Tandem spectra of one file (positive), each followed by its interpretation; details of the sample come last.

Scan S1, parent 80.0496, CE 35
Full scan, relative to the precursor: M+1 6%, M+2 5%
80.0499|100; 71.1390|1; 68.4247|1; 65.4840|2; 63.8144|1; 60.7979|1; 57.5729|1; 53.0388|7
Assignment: Composition C5H6N+; not identified further. This scan alone may not settle the call. Retention time: 20.6 min.

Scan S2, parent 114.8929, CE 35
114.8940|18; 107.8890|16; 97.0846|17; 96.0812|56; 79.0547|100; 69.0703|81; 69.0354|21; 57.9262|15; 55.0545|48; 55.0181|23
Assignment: Unassigned. Retention time: 20.6 min.

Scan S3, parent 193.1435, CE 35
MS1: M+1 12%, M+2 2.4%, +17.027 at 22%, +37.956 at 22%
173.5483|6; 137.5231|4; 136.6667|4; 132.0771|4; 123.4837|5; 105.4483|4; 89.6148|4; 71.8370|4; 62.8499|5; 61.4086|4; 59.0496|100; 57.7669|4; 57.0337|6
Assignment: Composition C9H21O4+; not identified further. Retention time: 20.6 min.
Peaks: 59.0496 C3H7O+; 57.0337 C3H5O+
Ranked candidates for C9H20O4 [M+H]+: 0.30 2-[2-(2-hydroxypropoxy)propoxy]propan-1-ol, CC(O)COC(C)COC(C)CO; 0.03 CC(CO)OCCCOCCCO (in silico); 0.67 none of these

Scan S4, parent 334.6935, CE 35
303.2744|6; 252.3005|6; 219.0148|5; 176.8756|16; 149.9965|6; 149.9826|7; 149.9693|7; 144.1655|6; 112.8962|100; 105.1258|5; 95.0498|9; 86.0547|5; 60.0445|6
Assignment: Likely inorganic or metal-containing ion. This scan alone may not settle the call. Retention time: 20.6 min.

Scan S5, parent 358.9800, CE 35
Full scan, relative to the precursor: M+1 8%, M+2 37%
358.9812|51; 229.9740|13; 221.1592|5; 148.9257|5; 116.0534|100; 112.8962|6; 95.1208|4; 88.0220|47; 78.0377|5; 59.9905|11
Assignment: Reads as aluminium adduct ion (AlC15H8O7S+). Retention time: 20.6 min.

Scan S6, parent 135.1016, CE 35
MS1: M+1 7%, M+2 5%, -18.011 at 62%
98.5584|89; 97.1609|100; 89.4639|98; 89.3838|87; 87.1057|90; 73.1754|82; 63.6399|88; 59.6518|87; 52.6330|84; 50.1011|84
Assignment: Composition C6H15O3+; not identified further. This scan alone may not settle the call. Some main peaks are unassigned, so the spectrum may be mixed. Retention time: 20.6 min.

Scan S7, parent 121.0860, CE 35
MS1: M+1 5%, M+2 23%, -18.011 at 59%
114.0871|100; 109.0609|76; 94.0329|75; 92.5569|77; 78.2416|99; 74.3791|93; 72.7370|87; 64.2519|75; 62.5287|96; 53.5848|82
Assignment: Ion C5H13O3+, likely [M+H]+ of C5H12O3; structure open. Some main peaks are unassigned, so the spectrum may be mixed. Retention time: 20.6 min.

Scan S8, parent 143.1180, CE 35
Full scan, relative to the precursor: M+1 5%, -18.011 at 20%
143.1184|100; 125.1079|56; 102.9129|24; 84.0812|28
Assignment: Ion C7H15N2O+, likely [M+H]+ of C7H14N2O; structure open. Retention time: 20.6 min.
Peaks: 143.1184 C7H15N2O+ precursor; 125.1079 C7H13N2+ loss of H2O; 84.0812 C5H10N+ loss of C2H5NO
Ranked candidates for C7H14N2O [M+H]+: 0.15 1,4-diazabicyclo[2.2.2]octan-2-ylmethanol, OCC1CN2CCN1CC2; 0.03 3-(3-hydroxybutan-2-ylamino)propanenitrile, CC(O)C(C)NCCC#N; 0.82 none of these

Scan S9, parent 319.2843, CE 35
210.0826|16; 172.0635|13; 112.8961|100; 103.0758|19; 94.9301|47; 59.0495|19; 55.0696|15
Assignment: Ion formula probably C18H39O4+. Another ion of the same compound would help confirm this. Some main peaks are unassigned, so the spectrum may be mixed. The spectrum may be mixed. Retention time: 20.6 min.

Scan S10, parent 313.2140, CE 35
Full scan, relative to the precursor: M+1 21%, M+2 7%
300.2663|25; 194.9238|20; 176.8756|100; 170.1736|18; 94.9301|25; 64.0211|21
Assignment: Composition C16H34KO3+; not identified further. Another ion of the same compound would help confirm this. Some main peaks are unassigned, so the spectrum may be mixed. Retention time: 20.6 min.

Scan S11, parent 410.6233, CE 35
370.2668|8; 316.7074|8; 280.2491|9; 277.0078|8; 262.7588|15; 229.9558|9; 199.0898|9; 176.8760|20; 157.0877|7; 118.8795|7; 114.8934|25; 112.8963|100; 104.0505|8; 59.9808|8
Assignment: Likely inorganic or metal-containing ion. This scan alone may not settle the call. Retention time: 20.7 min.

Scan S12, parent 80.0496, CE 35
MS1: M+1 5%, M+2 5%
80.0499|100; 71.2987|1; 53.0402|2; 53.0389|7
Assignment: Composition C5H6N+; not identified further. This scan alone may not settle the call. Retention time: 20.7 min.
Peaks: 80.0499 C5H6N+ precursor; 53.0389 C4H5+ loss of HCN

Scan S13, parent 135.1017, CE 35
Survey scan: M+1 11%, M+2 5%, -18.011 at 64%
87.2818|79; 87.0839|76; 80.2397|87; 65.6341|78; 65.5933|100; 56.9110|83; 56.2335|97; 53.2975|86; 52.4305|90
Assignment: Composition C6H15O3+; not identified further. This scan alone may not settle the call. Some main peaks are unassigned, so the spectrum may be mixed. Retention time: 20.7 min.

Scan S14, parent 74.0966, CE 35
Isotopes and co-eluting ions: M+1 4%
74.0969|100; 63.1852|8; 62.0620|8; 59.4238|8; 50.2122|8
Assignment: Composition C4H12N+; not identified further. This scan alone may not settle the call. Retention time: 20.7 min.

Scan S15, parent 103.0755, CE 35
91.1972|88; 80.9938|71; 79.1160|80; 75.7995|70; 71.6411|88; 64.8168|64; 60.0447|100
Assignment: Ion formula probably C5H11O2+. Some main peaks are unassigned, so the spectrum may be mixed. Retention time: 20.7 min.

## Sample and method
Species: Vibrio cholerae
Mass spectrometer: Thermo Fusion Orbitrap
Study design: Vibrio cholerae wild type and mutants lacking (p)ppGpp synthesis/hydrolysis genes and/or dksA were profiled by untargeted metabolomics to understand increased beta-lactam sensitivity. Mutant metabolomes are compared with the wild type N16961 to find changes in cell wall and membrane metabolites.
Strain: N16961 background
Material: bacterial cells
Method: hilic pos
This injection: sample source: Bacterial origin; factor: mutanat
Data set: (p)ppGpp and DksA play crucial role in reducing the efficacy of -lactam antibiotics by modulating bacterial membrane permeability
